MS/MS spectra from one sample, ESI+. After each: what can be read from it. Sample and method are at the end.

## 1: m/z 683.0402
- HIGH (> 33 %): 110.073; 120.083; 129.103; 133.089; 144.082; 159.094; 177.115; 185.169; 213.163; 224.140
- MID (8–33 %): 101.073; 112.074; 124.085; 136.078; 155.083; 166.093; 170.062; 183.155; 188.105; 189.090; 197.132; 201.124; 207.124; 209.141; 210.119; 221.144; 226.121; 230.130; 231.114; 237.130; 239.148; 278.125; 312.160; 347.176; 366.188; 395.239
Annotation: No confident formula. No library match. It comes off at 5.2 min.

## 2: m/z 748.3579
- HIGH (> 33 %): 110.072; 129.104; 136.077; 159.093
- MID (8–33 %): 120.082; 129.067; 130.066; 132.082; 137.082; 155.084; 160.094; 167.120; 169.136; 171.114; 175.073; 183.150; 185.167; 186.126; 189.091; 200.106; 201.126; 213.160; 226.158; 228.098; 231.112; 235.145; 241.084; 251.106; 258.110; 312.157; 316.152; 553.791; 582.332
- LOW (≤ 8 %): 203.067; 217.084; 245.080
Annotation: No confident formula. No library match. It comes off at 5.5 min.

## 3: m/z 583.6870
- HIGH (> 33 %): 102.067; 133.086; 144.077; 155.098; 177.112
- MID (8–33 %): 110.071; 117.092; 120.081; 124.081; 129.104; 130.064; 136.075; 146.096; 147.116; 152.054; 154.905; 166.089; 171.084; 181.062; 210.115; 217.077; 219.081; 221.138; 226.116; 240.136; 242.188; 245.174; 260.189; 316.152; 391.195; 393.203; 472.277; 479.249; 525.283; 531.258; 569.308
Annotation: By mass alone: 147.116 C11H15+, 146.096 C10H12N+, 130.064 C9H8N+. No confident formula. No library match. It comes off at 5.5 min.

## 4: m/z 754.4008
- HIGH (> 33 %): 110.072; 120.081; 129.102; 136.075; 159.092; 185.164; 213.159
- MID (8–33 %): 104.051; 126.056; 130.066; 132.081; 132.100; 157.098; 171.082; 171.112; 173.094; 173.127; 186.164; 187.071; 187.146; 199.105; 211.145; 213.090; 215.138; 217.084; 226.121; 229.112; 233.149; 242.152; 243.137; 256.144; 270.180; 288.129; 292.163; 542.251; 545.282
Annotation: By mass alone: 132.081 C9H10N+, 126.056 C6H8NO2+. No confident formula. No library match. It comes off at 5.6 min.

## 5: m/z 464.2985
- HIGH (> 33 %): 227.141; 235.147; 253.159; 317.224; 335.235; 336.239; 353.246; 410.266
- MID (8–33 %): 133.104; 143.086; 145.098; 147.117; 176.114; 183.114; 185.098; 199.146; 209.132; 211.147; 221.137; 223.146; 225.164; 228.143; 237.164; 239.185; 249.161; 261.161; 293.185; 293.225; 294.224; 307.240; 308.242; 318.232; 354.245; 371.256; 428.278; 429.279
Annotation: Likely formula C26H41NO6 ([M+H]+, ion C26H42NO6+). Likely class: Steroids and steroid derivatives. It comes off at 5.8 min.
Assigned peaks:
- 428.278 = C26H38NO4+ (loss of 2 H2O)
- 371.256 = C24H35O3+ (loss of C2H7NO3)
- 353.246 = C24H33O2+ (loss of C2H9NO4)
- 335.235 = C24H31O+ (loss of C2H11NO5)
- 318.232 = C24H30+•
- 317.224 = C24H29+ (loss of C2H13NO6)
- 308.242 = C15H34NO5+ (loss of C11H8O)
- 307.240 = C23H31+ (loss of C3H11NO6)
- 253.159 = C18H21O+
- 237.164 = C18H21+
- 235.147 = C18H19+
- 227.141 = C16H19O+
- 225.164 = C17H21+
- 223.146 = C17H19+
- 211.147 = C16H19+
- 209.132 = C16H17+
- 199.146 = C15H19+
- 147.117 = C11H15+
- 143.086 = C11H11+
Candidates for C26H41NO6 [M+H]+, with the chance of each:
- 7-oxo-glycodeoxycholate, CC(CCC(=O)NCC(=O)O)C1CCC2C3C(=O)CC4CC(O)CCC4(C)C3CC(O)C12C (0.49)
- other (0.51)

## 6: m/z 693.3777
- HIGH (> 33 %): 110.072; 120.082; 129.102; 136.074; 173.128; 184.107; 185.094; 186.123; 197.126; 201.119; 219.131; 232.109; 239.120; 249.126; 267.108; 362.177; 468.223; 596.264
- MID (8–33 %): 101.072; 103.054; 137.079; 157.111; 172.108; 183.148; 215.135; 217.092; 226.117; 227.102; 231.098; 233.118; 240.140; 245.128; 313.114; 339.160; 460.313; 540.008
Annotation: By mass alone: 103.054 C8H7+, 101.072 C4H9N2O+. No confident formula. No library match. It comes off at 5.8 min.

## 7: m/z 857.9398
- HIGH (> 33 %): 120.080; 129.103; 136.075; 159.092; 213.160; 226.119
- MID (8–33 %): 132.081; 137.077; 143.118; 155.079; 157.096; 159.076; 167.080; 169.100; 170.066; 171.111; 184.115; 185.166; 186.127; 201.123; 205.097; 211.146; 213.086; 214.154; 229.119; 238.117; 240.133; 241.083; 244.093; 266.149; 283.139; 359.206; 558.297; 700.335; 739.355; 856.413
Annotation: By mass alone: 159.076 C6H11N2O3+, 132.081 C9H10N+. No confident formula. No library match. It comes off at 5.9 min.

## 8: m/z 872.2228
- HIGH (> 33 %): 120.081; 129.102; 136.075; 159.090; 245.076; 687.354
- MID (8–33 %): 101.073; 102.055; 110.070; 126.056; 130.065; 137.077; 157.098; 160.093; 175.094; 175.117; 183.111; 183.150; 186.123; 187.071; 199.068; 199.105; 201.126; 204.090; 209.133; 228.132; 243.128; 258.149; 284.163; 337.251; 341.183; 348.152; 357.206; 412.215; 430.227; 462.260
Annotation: By mass alone: 130.065 C9H8N+, 102.055 C4H8NO2+. No confident formula. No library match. It comes off at 6.0 min.

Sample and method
Organism or sample type: Homo sapiens
MS platform: maXis
Method: aqueous extract, maXis
Material: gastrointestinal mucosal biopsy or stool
Dataset: Human dataset
Accession: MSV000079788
